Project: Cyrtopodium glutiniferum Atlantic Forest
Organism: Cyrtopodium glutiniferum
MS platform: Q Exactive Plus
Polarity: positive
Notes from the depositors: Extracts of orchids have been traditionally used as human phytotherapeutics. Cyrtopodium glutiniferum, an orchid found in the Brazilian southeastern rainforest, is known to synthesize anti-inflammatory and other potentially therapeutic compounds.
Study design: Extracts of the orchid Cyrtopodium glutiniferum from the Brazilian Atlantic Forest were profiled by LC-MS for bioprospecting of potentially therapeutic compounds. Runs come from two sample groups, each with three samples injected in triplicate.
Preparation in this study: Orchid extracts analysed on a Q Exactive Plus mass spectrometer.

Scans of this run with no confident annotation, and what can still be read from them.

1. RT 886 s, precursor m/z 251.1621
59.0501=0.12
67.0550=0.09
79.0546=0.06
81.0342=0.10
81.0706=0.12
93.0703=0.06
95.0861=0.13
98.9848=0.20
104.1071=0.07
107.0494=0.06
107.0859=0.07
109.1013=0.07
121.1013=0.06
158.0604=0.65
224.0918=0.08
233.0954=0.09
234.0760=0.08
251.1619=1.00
By mass alone: 109.1013 C8H13+, 104.1071 C5H14NO+, 95.0861 C7H11+, 81.0706 C6H9+.

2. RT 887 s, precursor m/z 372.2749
56.0505=0.13 C3H6N+
60.0451=0.11 C2H6NO+
67.0548=0.12 C5H7+
69.0705=0.08 C5H9+
74.0608=0.52 C3H8NO+
81.0706=0.16 C6H9+
83.0862=0.09 C6H11+
95.0861=0.20 C7H11+
102.0556=0.42 C4H8NO2+
106.0504=0.27 C3H8NO3+
107.0861=0.07 C8H11+
109.1016=0.10 C8H13+
120.0660=1.00 C4H10NO3+
137.0596=0.09 C8H9O2+
336.2537=0.10
354.2646=0.50 C20H36NO4+ loss of H2O
355.2674=0.20
372.2780=0.28 precursor
[M+H]+ of C20H37NO5; a weak lead is (3-oxohexadecanoyl)homoserine, CCCCCCCCCCCCCC(=O)CC(=O)NC(CCO)C(=O)O or something close to it. Likely class: Carboxylic acids and derivatives. Confidence 0.51.

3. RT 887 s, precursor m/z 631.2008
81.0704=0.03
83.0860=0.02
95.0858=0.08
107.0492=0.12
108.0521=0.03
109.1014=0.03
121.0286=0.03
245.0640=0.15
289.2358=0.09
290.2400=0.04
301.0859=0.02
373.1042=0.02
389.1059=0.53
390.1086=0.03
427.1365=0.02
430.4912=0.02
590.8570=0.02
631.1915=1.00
By mass alone: 121.0286 C7H5O2+, 109.1014 C8H13+, 107.0492 C7H7O+, 95.0858 C7H11+.

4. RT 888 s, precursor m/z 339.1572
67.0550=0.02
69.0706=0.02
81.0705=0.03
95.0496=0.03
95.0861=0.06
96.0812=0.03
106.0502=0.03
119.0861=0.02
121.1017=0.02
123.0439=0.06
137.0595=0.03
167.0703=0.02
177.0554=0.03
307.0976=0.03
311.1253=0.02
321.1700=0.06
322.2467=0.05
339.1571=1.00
By mass alone: 121.1017 C9H13+, 119.0861 C9H11+, 106.0502 C3H8NO3+, 96.0812 C6H10N+, 95.0861 C7H11+, 95.0496 C6H7O+, 81.0705 C6H9+, 69.0706 C5H9+.

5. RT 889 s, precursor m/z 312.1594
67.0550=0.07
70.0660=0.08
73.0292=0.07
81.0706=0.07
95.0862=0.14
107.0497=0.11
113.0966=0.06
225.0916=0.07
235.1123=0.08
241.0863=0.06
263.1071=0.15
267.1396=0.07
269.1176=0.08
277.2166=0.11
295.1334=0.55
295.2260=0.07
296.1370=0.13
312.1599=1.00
Likely metal adduct ion. Confidence 0.54.

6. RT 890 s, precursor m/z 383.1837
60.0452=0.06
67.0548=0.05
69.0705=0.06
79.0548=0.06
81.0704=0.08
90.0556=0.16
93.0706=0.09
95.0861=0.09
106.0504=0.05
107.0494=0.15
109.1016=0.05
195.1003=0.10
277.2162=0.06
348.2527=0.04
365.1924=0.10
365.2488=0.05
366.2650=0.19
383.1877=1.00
By mass alone: 109.1016 C8H13+, 107.0494 C7H7O+, 106.0504 C3H8NO3+, 95.0861 C7H11+, 93.0706 C7H9+, 90.0556 C3H8NO2+, 81.0704 C6H9+, 79.0548 C6H7+, 69.0705 C5H9+, 67.0548 C5H7+.

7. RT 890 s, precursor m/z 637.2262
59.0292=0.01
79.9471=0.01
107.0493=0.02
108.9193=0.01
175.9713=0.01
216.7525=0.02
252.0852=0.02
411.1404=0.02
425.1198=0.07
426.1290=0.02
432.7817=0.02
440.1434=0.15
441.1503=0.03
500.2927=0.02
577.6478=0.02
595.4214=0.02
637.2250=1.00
Tentative composition C32H38NaO12+. A better scan would help confirm this.

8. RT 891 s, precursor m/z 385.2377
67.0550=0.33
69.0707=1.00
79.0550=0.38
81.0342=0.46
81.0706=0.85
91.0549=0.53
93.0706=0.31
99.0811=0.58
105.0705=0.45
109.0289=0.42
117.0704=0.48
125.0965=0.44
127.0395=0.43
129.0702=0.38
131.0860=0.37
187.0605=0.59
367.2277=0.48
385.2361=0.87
Mass differences fit H2O to 367.2277. By mass alone: 131.0860 C10H11+, 129.0702 C10H9+, 127.0395 C6H7O3+, 125.0965 C8H13O+, 117.0704 C9H9+, 109.0289 C6H5O2+, 105.0705 C8H9+, 99.0811 C6H11O+, 93.0706 C7H9+, 91.0549 C7H7+, 81.0706 C6H9+, 81.0342 C5H5O+, 79.0550 C6H7+.

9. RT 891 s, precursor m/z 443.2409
73.0291=0.03 C3H5O2+
81.0703=0.01 C6H9+
84.0816=0.01
89.0601=0.01
93.0705=0.01 C7H9+
109.0286=0.01 C6H5O2+
127.0393=0.02 C6H7O3+
149.0580=0.01 C7H10NaO2+
205.0717=0.01 C8H13O6+
235.1305=0.01 C12H20NaO3+
245.1154=0.02 C13H18NaO3+ loss of C11H18O3
251.0625=0.01
259.0946=0.10 C13H16NaO4+ loss of C11H20O2
260.0973=0.01
400.3809=0.01
425.2290=0.05
426.2321=0.01
443.2412=1.00 precursor
A weak lead: FA 24:6;O4, C24H36O6, [M+Na]+. Confidence 0.60.

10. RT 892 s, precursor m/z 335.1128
95.0862=0.05 C7H11+
102.0555=0.05
145.0654=0.05 C10H9O+ loss of C7H10O6
173.0600=0.07 C11H9O2+ loss of C6H10O5
201.0550=0.05 C12H9O3+ loss of C5H10O4
205.0865=0.06 C12H13O3+ loss of C5H6O4
215.0703=0.05 C13H11O3+ loss of C4H8O4
218.0583=0.17 C12H10O4+•
227.0708=0.07 C14H11O3+ loss of C3H8O4
233.0812=0.07 C13H13O4+ loss of C4H6O3
259.0968=0.16 C15H15O4+ loss of C2H4O3
261.0763=1.00 C14H13O5+ loss of C3H6O2
262.0804=0.21
295.1516=0.06
335.1138=0.31 precursor
Ion C17H19O7+, likely [M+H]+ of C17H18O7; structure open. Confidence 0.75.

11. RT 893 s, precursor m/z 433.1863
103.0545=0.09 C8H7+
120.0662=0.06
131.0497=0.14 C9H7O+
133.0648=0.05 C9H9O+
148.0520=0.06
163.0761=0.15 C10H11O2+
191.0707=1.00 C11H11O3+
192.0739=0.13
195.0656=0.33 C10H11O4+
Ion C23H29O8+, likely [M+H]+ of C23H28O8; structure open. Confidence 0.90.

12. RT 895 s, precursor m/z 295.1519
67.0551=0.14 C5H7+
69.0707=0.23 C5H9+
79.0549=0.08 C6H7+
81.0706=0.19 C6H9+
91.0549=0.05 C7H7+
93.0705=0.18 C7H9+
95.0862=0.22 C7H11+
107.0861=0.13 C8H11+ loss of C6H13NaO5
109.1018=0.11 C8H13+ loss of C6H11NaO5
119.0860=0.06 C9H11+ loss of C5H13NaO5
121.1017=0.14 C9H13+ loss of C5H11NaO5
125.0964=0.05 C8H13O+ loss of C6H11NaO4
133.1016=0.06 C10H13+ loss of C4H11NaO5
135.1172=0.12 C10H15+ loss of C4H9NaO5
147.1171=0.07 C11H15+ loss of C3H9NaO5
259.2069=0.08
277.2169=0.40
295.1519=1.00 precursor
Tentative composition C14H24NaO5+. Confidence 0.52.

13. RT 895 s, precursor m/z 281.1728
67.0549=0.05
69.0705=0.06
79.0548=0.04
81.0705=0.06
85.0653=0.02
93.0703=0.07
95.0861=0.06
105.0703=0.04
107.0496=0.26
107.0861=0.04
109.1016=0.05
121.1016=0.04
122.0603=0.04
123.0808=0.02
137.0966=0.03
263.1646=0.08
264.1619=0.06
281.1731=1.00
By mass alone: 109.1016 C8H13+, 95.0861 C7H11+, 85.0653 C5H9O+, 81.0705 C6H9+, 79.0548 C6H7+, 69.0705 C5H9+, 67.0549 C5H7+.

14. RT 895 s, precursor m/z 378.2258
60.0452=0.04 C2H6NO+
67.0551=0.03 C5H7+
79.0549=0.03 C6H7+
81.0704=0.08 C6H9+
91.0548=0.04 C7H7+
95.0860=0.04 C7H11+
102.0551=0.03 C4H8NO2+
106.0500=0.09 C3H8NO3+
107.0496=0.03 C7H7O+
107.0863=0.03 C8H11+
119.0859=0.03 C9H11+
137.0597=0.07 C8H9O2+
145.1018=0.03 C11H13+
242.0955=0.03
273.1842=0.06 C16H26NaO2+ loss of C3H7NO3
279.1570=0.19 C14H24NaO4+ loss of C5H9NO
280.1608=0.03
378.2259=1.00 precursor
Ion C19H33NNaO5+, likely [M+Na]+ of C19H33NO5; structure open. Likely class: Carboxylic acids and derivatives. This ion alone may not settle the call. Confidence 0.75.

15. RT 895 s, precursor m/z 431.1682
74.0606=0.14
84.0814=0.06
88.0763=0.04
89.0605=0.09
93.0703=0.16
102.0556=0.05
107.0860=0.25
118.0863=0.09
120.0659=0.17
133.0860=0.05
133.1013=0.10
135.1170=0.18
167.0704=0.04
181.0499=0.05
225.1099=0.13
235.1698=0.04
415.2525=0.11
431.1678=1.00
By mass alone: 135.1170 C10H15+, 133.1013 C10H13+, 133.0860 C6H13O3+, 120.0659 C4H10NO3+, 118.0863 C5H12NO2+, 107.0860 C8H11+, 102.0556 C4H8NO2+, 93.0703 C7H9+, 89.0605 C4H9O2+, 88.0763 C4H10NO+, 84.0814 C5H10N+, 74.0606 C3H8NO+.
